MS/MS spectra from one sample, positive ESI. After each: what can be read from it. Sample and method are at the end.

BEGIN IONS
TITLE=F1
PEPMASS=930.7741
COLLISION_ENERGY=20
613.4835 100 C39H65O5+
603.5380 74 C39H71O4+
615.4960 34 C39H67O5+
614.4871 25
275.2004 23 C18H27O2+
604.5436 22
930.7755 22 C57H104NO8+ precursor
603.5151 22
877.7307 20 C57H97O6+
491.3636 20 C29H49NO5+•
611.4644 17
601.5159 15 C39H69O4+
895.7303 15
339.2902 13 C21H39O3+
493.3862 12 C30H53O5+
257.1862 12
878.7377 11 C57H98O6+•
617.5242 10
897.7537 9
339.2762 8
612.4748 8
896.7230 7
END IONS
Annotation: Ion formula probably C57H104NO8+. It comes off at 6.4 min.

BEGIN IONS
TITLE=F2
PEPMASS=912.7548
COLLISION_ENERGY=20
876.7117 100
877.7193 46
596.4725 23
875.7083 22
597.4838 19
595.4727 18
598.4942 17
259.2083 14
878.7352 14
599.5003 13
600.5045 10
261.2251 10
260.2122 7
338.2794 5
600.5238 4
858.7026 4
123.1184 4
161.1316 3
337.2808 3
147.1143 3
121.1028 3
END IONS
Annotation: Composition C57H100NO7+; not identified further. Likely class: Glycerolipids. The selected precursor is its M+2 isotope peak. Confidence 0.91. It comes off at 6.4 min.

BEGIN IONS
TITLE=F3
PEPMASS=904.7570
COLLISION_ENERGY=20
491.3695 100 C37H47+
467.3701 84 C35H47+
575.4996 67
577.5153 64
613.4852 41
492.3737 29
611.4460 27
615.4969 27 C39H67O5+
576.5042 25
257.1895 21 C18H25O+
578.5272 19
313.2768 16 C22H35N+•
852.7108 15 C54H94NO6+
587.4659 15 C37H63O5+
275.2015 15 C18H27O2+
614.4853 15
851.7117 14 C55H95O6+
612.4478 14 C34H62NO8+
589.4958 14
904.7450 13
468.3742 13
577.5458 12
END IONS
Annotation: Ion formula probably C55H102NO8+. It comes off at 6.4 min.

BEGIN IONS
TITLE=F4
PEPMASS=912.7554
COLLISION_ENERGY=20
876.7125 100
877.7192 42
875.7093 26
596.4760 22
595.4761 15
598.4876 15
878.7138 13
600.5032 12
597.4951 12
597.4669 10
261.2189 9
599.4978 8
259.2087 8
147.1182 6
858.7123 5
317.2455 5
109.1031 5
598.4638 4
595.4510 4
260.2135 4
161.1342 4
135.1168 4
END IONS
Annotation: Composition C57H100NO7+; not identified further. The selected precursor is its M+2 isotope peak. Confidence 0.92. It comes off at 6.4 min.

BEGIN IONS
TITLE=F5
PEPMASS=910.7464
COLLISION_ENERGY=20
875.7098 100 C57H95O6+
876.7148 64
595.4720 33 C39H63O4+
877.7181 21
597.4880 20 C39H65O4+
599.5016 18 C39H67O4+
259.2062 18 C18H27O+
596.4767 16
261.2209 9 C18H29O+
598.4886 9
337.2711 8
147.1179 7
600.5072 6
315.2350 6
241.1917 5
243.2126 5
145.1020 5 C11H13+
135.1179 4
163.1493 4
133.1024 4
521.4262 4
109.1012 4
END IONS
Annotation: Ion formula probably C57H100NO7+. Likely class: Glycerolipids. Confidence 0.78. It comes off at 6.4 min.

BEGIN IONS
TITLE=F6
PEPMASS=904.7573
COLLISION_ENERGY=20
491.3742 100 C30H51O5+
467.3664 68 C35H47+
615.4963 62 C39H67O5+
589.4821 49 C37H65O5+
577.5259 38
492.3759 37
277.2160 33 C18H29O2+
613.4766 31
577.4963 31
575.4901 28 C33H67O7+
575.5166 21
871.7203 18
576.5025 15
747.6221 13
109.1023 12
611.4729 10
141.0860 10
155.0965 9
578.5138 9 C36H68NO4+
468.3817 9 C31H50NO2+
614.4897 9
279.2132 8
END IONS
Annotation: Ion formula probably C55H102NO8+. It comes off at 6.4 min.

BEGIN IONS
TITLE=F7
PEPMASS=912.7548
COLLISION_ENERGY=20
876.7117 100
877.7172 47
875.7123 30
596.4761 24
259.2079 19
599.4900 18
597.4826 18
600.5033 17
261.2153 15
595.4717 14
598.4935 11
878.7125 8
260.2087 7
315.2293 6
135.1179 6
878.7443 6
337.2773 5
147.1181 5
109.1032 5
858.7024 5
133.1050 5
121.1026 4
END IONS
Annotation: Composition C57H100NO7+; not identified further. The selected precursor is its M+2 isotope peak. Confidence 0.92. It comes off at 6.4 min.

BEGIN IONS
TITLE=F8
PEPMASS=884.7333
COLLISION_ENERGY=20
849.6945 100 C55H93O6+
850.7093 64 C55H94O6+•
259.2044 61 C18H27O+
573.4806 54
851.7071 38
597.4869 25 C39H65O4+
571.4631 23
593.4402 20 C35H61O7+
184.0718 18
241.1950 18 C18H25+
850.6702 18
574.4949 15 C37H66O4+•
147.1202 14
594.4269 14
133.1018 13 C10H13+
145.0932 13
338.3001 12
595.4731 12 C39H63O4+
242.1822 11
207.1964 11
575.4787 10
594.4620 10
END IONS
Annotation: Ion formula probably C55H98NO7+. It comes off at 6.4 min.

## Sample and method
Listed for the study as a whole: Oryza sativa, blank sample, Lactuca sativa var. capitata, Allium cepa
Instrument: Waters Xevo G2 Q-Tof
Sample: tissue: seed; biomaterial provider: NARO Genebank; cultivar: Masshokutou; bio material: MAFF:JP27603; organism: Glycine max
Project: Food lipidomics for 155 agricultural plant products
